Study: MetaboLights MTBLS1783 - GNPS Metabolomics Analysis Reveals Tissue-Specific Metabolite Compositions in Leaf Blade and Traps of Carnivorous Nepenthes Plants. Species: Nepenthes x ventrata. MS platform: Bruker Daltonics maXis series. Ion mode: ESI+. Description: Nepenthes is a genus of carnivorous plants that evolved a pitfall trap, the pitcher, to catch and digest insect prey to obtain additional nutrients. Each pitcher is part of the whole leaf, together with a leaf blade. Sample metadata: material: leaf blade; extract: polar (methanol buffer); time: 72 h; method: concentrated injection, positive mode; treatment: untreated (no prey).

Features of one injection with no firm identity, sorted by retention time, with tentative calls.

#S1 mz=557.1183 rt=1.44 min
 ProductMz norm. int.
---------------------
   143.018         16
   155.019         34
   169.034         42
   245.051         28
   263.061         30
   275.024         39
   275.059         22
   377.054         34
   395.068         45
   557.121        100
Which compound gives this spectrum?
Precursor loses C6H10O5 to 395.068, C6H12O6 to 377.054.

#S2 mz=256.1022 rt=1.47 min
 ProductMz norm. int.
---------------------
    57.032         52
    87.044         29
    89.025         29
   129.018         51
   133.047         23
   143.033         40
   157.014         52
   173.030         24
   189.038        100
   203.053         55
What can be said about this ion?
Tentative composition C8H18NO8+. A better scan would help confirm this.

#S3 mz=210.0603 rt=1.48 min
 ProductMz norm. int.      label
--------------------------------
    55.018         28   C3H3O+
    69.037         13
    85.028         53  C4H5O2+
   127.039         16
   129.019        100
   139.002         60
   145.049         29
   147.029         20 C5H7O5+ loss of CH5NO2
   151.062         12
   157.013         26 C6H5O5+ loss of 2 H2O + NH3
Which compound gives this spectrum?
Ion formula C6H12NO7+; adduct and structure open.

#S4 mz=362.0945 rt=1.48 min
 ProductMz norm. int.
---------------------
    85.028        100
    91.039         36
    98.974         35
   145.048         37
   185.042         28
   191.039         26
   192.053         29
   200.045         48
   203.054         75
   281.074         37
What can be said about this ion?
Low-mass fragments fit 91.039 C3H7O3+, 85.028 C4H5O2+.

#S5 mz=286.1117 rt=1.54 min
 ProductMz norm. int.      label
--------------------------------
    45.033         18   C2H5O+
    57.034         33   C3H5O+
    62.059         35  C2H8NO+
    85.029         38  C4H5O2+
    93.054         39  C3H9O3+
    95.014         27
    98.975         19
   141.018        100  C6H5O4+
   142.021         14
   229.019         13
Annotation?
Tentative composition C9H20NO9+. A better scan would help confirm this.

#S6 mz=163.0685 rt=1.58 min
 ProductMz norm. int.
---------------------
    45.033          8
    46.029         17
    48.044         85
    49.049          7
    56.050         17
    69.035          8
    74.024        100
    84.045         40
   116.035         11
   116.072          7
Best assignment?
No confident match or formula.

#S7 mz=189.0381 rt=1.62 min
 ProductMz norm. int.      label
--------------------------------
    45.033         15   C2H5O+
    55.018         49   C3H3O+
    57.033        100   C3H5O+
    59.049         10   C3H7O+
    71.014         13
    73.030         16
    87.041         13
   101.024         18
   115.037         18
   157.013         21 C6H5O5+ loss of CH4O
Which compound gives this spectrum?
Ion formula C7H9O6+; adduct and structure open. A better scan would help confirm this.

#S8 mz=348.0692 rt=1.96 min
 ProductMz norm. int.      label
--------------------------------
    71.013          5  C3H3O2+
    96.047          5
    97.026          7
   119.035         13
   136.061        100  C5H6N5+
   136.110          6
   170.080          5
   181.032          8
   187.977          5
   228.049          5
Best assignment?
Tentatively adenosine 5'-monophosphate, Nc1ncnc2c1ncn2C1OC(COP(=O)(O)O)C(O)C1O or a related isomer (C10H14N5O7P, [M+H]+).
Chance of each structure for C10H14N5O7P [M+H]+: 0.15 2'-Adenylic acid, Nc1ncnc2c1ncn2C1OC(CO)C(O)C1OP(=O)(O)O | 0.10 3'-AMP, Nc1ncnc2c1ncn2C1OC(CO)C(OP(=O)(O)O)C1O | 0.05 adenosine 5'-monophosphate, Nc1ncnc2c1ncn2C1OC(COP(=O)(O)O)C(O)C1O | 0.05 7-(5-O-phosphono-ribofuranosyl)-7H-purin-2-amine, N=c1nc2ncn(C3OC(COP(=O)(O)O)C(O)C3O)c2c[nH]1 | 0.04 Alpha-adenosine monophosphate, Nc1ncnc2ncn(C3OC(COP(=O)(O)O)C(O)C3O)c12 | 0.61 not listed

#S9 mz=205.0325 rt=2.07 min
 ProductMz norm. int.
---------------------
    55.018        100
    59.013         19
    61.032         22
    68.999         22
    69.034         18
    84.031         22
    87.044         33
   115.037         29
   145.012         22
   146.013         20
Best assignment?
Ion formula C7H9O7+; adduct and structure open. A better scan would help confirm this.

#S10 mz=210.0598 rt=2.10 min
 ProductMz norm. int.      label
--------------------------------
    68.997         30   C3HO2+
    87.007          9  C3H3O3+
   111.008         17
   111.023          6
   129.017        100 C5H5O4+ loss of CH7NO3
   139.002         77
   140.007          7
   147.029         13
   157.012         56 C6H5O5+ loss of 2 H2O + NH3
   175.024          7
Best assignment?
[M+NH4]+ of C6H8O7, probably Citric acid, O=C(O)CC(O)(CC(=O)O)C(=O)O. Likely class: Carboxylic acids and derivatives.
Chance of each structure for C6H8O7 [M+NH4]+: 0.81 Citric acid, O=C(O)CC(O)(CC(=O)O)C(=O)O | 0.19 not listed

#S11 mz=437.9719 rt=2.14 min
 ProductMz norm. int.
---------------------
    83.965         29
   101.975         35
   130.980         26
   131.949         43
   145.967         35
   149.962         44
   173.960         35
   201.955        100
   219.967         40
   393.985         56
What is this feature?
Reads as inorganic or metal-containing ion.

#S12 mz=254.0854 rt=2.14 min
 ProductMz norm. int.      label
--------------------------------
    71.013         21  C3H3O2+
    75.043         17  C3H7O2+
   103.038         12  C4H7O3+
   129.019         17
   131.034         43
   141.018         22  C6H5O4+
   145.050         16  C6H9O4+
   157.047         12
   159.028        100 C6H7O5+ loss of C2H9NO3
   219.049         15 C8H11O7+ loss of H2O + NH3
Which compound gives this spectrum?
Tentative composition C8H16NO8+. A better scan would help confirm this.

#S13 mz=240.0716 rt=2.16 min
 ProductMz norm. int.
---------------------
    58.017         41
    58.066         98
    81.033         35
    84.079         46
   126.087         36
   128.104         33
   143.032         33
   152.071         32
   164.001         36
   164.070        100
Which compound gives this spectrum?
Unknown.

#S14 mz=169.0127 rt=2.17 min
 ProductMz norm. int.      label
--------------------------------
    69.036         10
    73.031         13
    83.011          8
    83.031         11
    83.050          9
    87.018          9
    95.012         30 C5H3O2+ loss of C2H2O3
    97.028         13 C5H5O2+ loss of C2O3
   123.007        100
   124.009         21
Annotation?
Likely formula C7H4O5 ([M+H]+, ion C7H5O5+). A better scan would help confirm this.
Chance of each structure for C7H4O5 [M+H]+: 0.12 3-(2,5-dioxofuran-3-yl)prop-2-enoic acid, O=C(O)C=CC1=CC(=O)OC1=O | 0.06 6-hydroxy-3,4-dioxocyclohexa-1,5-diene-1-carboxylic acid, O=C(O)C1=CC(=O)C(=O)C=C1O | 0.05 O=Cc1cc(C(=O)O)oc(=O)c1 (in silico) | 0.04 6-formyl-4-oxopyran-2-carboxylic acid, O=Cc1cc(=O)cc(C(=O)O)o1 | 0.73 not listed

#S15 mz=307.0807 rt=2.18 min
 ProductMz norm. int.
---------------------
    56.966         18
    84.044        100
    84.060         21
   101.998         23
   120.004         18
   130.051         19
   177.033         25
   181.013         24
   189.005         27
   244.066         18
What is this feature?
Low-mass fragments fit 84.044 C4H6NO+.

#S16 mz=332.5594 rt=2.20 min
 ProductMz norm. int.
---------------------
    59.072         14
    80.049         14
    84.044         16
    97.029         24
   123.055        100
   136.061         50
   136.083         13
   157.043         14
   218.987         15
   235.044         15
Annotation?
Low-mass fragments fit 84.044 C4H6NO+, 80.049 C5H6N+.

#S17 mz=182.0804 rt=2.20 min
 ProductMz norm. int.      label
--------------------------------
    77.038         22 C6H5+ phenyl
    91.054        100 C7H7+ benzyl/tropylium
    95.049         44 C6H7O+ from *c1ccc(O)cc1
   105.047         27
   107.049         27 C7H7O+ hydroxybenzyl
   119.050         50
   123.043         57 C7H7O2+ loss of C2H5NO
   136.075         63 C8H10NO+ tyrosine immonium
   137.079         36
   165.052         23
What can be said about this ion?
[M+H]+ of C9H11NO3, probably Tyrosine, NC(Cc1ccc(O)cc1)C(=O)O. Likely class: Carboxylic acids and derivatives.
Chance of each structure for C9H11NO3 [M+H]+: 0.87 Tyrosine, NC(Cc1ccc(O)cc1)C(=O)O | 0.13 not listed

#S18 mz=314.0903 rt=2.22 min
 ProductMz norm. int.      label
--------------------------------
    97.027         48 C3H3N3O+•
   119.034         11
   136.061        100  C5H6N5+
   137.064         13
   161.027          6 C6H9O3S+
   164.003          6
   164.057         12 C6H6N5O+
   166.001          7
   179.037          6 C6H11O4S+
   314.093          9 precursor
Annotation?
[M+H]+ of C11H15N5O4S; best candidate, uncertain: 5'-Deoxy-5'-(methylsulfinyl)adenosine, C[S+]([O-])CC1OC(n2cnc3c(N)ncnc32)C(O)C1O.
Chance of each structure for C11H15N5O4S [M+H]+: 0.52 5'-Deoxy-5'-(methylsulfinyl)adenosine, C[S+]([O-])CC1OC(n2cnc3c(N)ncnc32)C(O)C1O | 0.48 not listed

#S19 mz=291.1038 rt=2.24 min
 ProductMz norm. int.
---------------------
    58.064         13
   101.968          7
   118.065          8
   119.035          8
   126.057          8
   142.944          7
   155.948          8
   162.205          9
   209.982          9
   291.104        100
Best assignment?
Low-mass fragments fit 58.064 C3H8N+.

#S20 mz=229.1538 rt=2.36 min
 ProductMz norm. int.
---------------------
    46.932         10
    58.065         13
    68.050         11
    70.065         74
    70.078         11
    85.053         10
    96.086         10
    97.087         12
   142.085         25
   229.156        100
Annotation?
Low-mass fragments fit 70.065 C4H8N+, 68.050 C4H6N+, 58.065 C3H8N+. Candidate ion formulas, none certain: C11H21N2O3+ (score 0.18, explains 39%).

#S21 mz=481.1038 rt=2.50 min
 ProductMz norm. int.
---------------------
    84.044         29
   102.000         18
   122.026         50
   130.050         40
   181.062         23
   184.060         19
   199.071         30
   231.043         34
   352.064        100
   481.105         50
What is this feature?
Low-mass fragments fit 84.044 C4H6NO+.

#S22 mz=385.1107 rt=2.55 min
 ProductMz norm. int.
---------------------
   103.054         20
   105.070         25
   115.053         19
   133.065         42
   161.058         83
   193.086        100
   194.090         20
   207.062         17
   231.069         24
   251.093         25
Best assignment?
Low-mass fragments fit 105.070 C8H9+, 103.054 C8H7+.

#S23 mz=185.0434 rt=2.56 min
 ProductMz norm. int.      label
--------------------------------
    55.018         22   C3H3O+
    97.034          8
   117.979         21
   124.039          8
   126.972         12
   138.018          8
   139.039        100 C7H7O3+ loss of CH2O2
   151.045          8
   166.050          9
   167.068          9
What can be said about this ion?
Likely formula C8H8O5 ([M+H]+, ion C8H9O5+). A better scan would help confirm this.

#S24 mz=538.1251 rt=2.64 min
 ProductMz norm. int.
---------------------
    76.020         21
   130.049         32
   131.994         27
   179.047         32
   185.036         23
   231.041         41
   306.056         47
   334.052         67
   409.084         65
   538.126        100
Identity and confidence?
Precursor loses C5H7NO3 to 409.084. Low-mass fragments fit 130.049 C5H8NO3+.

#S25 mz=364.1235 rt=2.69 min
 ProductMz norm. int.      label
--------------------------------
    76.038         10
    97.857         12
   134.059         13
   139.039        100  C7H7O3+
   140.042         21
   167.033         41  C8H7O4+
   182.036         11
   185.044         67  C8H9O5+
   185.969         11
   364.123         10 precursor
What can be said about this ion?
Likely formula C14H18O10 ([M+NH4]+, ion C14H22NO10+). A better scan would help confirm this.

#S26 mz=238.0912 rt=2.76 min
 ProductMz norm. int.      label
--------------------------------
    47.985          7
    55.018          8   C3H3O+
    59.014          9
    85.028         21  C4H5O2+
    87.045          7
   115.039         11  C5H7O3+
   127.037          6
   143.033        100 C6H7O4+ loss of C2H9NO3
   175.059          9 C7H11O5+ loss of CH5NO2
   203.053          7
Identity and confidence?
Likely formula C8H12O7 ([M+NH4]+, ion C8H16NO7+). A better scan would help confirm this.
Chance of each structure for C8H12O7 [M+NH4]+: 0.06 dimethyl (2R)-2-(formyloxymethyl)-2-hydroxybutanedioate, COC(=O)CC(O)(COC=O)C(=O)OC | 0.05 dimethyl citrate, COC(=O)CC(O)(CC(=O)O)C(=O)OC | 0.89 not listed

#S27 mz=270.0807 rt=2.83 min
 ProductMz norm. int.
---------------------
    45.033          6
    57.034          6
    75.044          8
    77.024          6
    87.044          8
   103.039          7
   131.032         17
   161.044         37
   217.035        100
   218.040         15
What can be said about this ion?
Low-mass fragments fit 103.039 C4H7O3+, 87.044 C4H7O2+, 75.044 C3H7O2+, 57.034 C3H5O+, 45.033 C2H5O+.

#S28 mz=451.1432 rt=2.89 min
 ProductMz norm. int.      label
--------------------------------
    73.027         11  C3H5O2+
    83.967          9
    99.046         12
   127.039        100  C6H7O3+
   257.895         10
   266.010          9
   271.959         12
   289.094         18
   327.081         11
   449.144          9
Best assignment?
Likely formula C18H26O13 ([M+H]+, ion C18H27O13+).
Chance of each structure for C18H26O13 [M+H]+: 0.44 Cc1occc(=O)c1OC1OC(CO)C(OC2OC(CO)C(O)C(O)C2O)C(O)C1O | 0.06 Cc1occc(=O)c1OC1OC(CO)C(O)C(OCC2OC(O)C(O)C(O)C2O)C1O | 0.04 Cc1occc(=O)c1OC1OC(COCC2OC(O)C(O)C(O)C2O)C(O)C(O)C1O | 0.46 not listed

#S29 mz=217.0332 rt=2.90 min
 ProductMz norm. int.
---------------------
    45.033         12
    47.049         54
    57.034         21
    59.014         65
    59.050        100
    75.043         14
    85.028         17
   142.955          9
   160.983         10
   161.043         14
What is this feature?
Tentative composition C8H9O7+. Another ion of the same compound would help confirm this.

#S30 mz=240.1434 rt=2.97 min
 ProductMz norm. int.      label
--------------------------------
    58.072         10
    61.027         14  C2H5O2+
    69.034         12
    81.034         16   C5H5O+
    85.029        100  C4H5O2+
    86.032         12
    97.028         16  C5H5O2+
   127.041         18
   140.020         10
   145.049         20 C6H9O4+ loss of C3H13NO2
What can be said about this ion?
Tentative composition C9H22NO6+.
Chance of each structure for C9H18O6 [M+NH4]+: 0.36 2-(hydroxymethyl)-6-propan-2-yloxyoxane-3,4,5-triol, CC(C)OC1OC(CO)C(O)C(O)C1O | 0.12 2-(hydroxymethyl)-6-propoxyoxane-3,4,5-triol, CCCOC1OC(CO)C(O)C(O)C1O | 0.04 6-(hydroxymethyl)-3-propoxyoxane-2,4,5-triol, CCCOC1C(O)OC(CO)C(O)C1O | 0.48 not listed
